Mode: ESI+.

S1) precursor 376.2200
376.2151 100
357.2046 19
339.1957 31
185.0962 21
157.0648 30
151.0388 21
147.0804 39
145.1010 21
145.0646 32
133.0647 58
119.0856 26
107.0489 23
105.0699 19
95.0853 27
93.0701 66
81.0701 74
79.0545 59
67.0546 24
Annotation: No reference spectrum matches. Formula: undetermined. Low-mass fragments fit 145.1010 C11H13+, 119.0856 C9H11+, 107.0489 C7H7O+, 105.0699 C8H9+, 95.0853 C7H11+, 93.0701 C7H9+, 81.0701 C6H9+, 79.0545 C6H7+, 67.0546 C5H7+. Elutes at 263 s.

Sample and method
Species: Homo sapiens
Acquired on: Q Exactive
Preparation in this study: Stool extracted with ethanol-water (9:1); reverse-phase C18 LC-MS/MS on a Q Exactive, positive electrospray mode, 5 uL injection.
Material: stool
Extract: ethanol-water (9:1)
Treatment: sleep restriction/sleep loss
Method: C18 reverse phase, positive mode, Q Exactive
Time: visit 1
Title: ONR Primary - Stool
